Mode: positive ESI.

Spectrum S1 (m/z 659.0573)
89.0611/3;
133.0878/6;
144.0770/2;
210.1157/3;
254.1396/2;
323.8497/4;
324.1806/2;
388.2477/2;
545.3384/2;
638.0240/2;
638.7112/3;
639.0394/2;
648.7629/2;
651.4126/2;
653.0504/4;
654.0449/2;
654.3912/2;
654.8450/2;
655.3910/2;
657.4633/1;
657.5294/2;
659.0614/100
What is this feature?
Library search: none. No formula scored well. RT = 770 s

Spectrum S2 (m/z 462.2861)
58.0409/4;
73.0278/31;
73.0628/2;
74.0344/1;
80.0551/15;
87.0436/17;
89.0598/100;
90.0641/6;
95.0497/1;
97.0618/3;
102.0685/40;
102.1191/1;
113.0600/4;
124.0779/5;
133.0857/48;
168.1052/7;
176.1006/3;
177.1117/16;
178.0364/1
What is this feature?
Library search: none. No formula scored well. RT = 731 s

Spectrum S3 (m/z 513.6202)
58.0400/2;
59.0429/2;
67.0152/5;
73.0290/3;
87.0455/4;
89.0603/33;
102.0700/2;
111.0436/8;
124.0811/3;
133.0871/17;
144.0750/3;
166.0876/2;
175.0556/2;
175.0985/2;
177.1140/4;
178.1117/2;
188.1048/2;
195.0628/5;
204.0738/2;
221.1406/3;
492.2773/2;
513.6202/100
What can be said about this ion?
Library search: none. No formula scored well. RT = 731 s

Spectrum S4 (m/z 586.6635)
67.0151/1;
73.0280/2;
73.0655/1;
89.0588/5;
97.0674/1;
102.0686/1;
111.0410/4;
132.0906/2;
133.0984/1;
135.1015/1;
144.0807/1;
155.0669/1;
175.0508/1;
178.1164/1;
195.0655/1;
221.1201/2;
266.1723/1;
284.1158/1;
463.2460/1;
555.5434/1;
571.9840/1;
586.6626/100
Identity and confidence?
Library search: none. No formula scored well. RT = 749 s

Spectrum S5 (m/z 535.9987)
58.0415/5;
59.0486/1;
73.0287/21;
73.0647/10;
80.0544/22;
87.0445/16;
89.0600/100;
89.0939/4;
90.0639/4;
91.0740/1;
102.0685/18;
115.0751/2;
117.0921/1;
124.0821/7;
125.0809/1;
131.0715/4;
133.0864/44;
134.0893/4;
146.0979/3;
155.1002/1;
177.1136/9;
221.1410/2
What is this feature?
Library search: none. No formula scored well. RT = 748 s

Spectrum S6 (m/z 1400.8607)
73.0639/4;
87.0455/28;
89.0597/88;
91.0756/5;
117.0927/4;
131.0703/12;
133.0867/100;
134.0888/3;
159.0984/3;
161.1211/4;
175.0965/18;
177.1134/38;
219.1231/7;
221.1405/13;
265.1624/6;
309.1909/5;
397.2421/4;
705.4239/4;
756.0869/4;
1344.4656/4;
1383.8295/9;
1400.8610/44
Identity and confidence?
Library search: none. No formula scored well. RT = 720 s

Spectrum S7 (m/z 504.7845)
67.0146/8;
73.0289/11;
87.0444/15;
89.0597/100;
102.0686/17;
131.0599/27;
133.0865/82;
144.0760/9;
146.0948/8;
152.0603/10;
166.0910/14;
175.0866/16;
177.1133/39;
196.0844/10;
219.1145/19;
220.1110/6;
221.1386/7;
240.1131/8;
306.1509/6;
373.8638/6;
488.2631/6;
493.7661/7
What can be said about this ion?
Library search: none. No formula scored well. RT = 771 s

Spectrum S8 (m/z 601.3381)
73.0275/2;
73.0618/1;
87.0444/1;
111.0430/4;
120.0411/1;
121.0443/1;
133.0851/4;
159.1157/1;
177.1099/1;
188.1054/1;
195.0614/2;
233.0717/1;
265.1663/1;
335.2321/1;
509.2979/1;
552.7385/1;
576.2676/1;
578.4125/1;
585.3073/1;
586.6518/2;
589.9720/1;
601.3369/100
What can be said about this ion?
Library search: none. No formula scored well. RT = 752 s

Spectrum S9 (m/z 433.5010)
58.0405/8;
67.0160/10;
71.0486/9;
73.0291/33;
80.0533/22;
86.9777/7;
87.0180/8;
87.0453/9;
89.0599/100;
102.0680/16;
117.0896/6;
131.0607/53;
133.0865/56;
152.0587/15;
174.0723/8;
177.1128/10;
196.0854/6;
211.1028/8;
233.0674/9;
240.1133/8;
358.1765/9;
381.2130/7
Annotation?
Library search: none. No formula scored well. RT = 751 s

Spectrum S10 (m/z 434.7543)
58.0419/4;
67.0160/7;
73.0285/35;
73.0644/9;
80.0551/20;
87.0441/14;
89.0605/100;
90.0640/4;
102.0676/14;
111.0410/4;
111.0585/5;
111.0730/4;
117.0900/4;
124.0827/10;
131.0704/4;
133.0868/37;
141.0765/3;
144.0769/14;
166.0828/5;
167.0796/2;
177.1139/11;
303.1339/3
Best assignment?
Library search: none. No formula scored well. RT = 751 s

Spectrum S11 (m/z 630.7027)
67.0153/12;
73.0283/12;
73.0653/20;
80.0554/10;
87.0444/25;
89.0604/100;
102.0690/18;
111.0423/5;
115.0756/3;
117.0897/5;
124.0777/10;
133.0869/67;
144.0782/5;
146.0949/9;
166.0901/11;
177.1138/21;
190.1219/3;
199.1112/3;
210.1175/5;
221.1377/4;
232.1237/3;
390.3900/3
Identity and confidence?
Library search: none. No formula scored well. RT = 763 s

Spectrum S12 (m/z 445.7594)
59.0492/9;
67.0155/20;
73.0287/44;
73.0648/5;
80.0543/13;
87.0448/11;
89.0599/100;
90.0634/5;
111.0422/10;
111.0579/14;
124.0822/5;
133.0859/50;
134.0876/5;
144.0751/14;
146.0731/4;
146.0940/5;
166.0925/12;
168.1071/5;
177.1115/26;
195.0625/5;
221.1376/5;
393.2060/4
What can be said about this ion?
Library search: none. No formula scored well. RT = 754 s

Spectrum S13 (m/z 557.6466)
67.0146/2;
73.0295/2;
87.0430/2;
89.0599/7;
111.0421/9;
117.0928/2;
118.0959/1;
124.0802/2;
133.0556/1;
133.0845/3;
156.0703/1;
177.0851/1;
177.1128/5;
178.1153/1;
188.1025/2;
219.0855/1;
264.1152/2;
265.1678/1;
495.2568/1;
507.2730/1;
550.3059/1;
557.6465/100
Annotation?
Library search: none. No formula scored well. RT = 743 s

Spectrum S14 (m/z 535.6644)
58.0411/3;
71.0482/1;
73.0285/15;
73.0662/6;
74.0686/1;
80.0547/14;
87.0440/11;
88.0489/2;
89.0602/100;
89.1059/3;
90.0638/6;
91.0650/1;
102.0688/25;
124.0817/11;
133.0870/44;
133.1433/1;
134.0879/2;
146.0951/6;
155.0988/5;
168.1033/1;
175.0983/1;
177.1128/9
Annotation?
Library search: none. No formula scored well. RT = 748 s

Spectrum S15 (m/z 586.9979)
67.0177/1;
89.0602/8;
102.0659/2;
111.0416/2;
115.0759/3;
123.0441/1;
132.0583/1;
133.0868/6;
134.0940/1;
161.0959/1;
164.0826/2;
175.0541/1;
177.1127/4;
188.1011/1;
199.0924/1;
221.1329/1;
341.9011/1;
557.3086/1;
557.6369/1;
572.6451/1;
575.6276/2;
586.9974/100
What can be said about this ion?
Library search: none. No formula scored well. RT = 751 s

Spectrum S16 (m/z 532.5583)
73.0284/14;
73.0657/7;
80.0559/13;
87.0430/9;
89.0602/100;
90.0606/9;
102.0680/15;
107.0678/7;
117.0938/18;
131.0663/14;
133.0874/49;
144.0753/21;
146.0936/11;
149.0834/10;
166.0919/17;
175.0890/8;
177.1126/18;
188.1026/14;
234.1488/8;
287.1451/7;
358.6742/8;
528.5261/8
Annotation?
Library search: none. No formula scored well. RT = 780 s

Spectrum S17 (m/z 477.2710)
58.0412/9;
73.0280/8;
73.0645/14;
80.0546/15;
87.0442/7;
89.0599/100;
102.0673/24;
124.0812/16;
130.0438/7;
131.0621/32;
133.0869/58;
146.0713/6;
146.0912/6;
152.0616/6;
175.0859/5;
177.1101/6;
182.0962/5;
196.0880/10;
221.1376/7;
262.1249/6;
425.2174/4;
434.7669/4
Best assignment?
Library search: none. No formula scored well. RT = 764 s

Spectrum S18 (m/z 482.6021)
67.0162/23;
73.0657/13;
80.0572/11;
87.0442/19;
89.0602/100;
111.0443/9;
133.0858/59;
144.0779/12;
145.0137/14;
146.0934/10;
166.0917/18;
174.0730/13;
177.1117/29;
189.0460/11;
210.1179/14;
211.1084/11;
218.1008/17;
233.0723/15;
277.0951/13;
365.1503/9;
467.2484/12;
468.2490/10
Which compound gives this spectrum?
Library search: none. No formula scored well. RT = 722 s

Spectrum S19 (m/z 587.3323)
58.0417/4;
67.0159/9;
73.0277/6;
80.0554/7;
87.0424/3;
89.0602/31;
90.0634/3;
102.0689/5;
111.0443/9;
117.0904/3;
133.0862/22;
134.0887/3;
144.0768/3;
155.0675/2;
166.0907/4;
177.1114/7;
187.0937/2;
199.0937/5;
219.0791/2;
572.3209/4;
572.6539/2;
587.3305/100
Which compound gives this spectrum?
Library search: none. No formula scored well. RT = 751 s

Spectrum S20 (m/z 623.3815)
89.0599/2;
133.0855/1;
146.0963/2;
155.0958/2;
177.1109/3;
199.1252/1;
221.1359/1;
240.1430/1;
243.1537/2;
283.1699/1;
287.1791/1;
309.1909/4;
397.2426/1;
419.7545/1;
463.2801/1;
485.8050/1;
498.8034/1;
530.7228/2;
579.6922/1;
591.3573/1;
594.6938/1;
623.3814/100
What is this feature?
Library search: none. No formula scored well. Precursor loses CH4O to 591.3573. RT = 770 s

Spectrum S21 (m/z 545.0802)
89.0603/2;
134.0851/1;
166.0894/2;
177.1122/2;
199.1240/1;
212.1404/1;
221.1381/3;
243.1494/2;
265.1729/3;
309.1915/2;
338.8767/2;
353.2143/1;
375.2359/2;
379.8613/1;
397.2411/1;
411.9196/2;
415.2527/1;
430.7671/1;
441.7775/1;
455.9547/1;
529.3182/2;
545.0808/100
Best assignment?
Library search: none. No formula scored well. RT = 783 s

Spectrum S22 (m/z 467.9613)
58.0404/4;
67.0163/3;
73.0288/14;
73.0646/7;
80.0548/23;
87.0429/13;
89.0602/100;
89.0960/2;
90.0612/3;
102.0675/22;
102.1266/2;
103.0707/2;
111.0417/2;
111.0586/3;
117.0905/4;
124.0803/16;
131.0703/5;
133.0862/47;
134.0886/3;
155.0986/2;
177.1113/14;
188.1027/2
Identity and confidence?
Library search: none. No formula scored well. RT = 721 s

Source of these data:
Species: Mus musculus
Acquired on: 6545 Q-TOF LC/MS
Study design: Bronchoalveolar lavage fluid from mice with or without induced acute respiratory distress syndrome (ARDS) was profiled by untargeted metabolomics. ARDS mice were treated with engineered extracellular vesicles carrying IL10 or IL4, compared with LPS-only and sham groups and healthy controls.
Sample metadata: latitude and longitude as deposited: 40.00 N, 83.02 W; extract: chloroform-methanol-water (1:3:1); health: ARDS model; material: bronchoalveolar lavage fluid; treatment: LPS ARDS plus IL4 engineered EVs
Study: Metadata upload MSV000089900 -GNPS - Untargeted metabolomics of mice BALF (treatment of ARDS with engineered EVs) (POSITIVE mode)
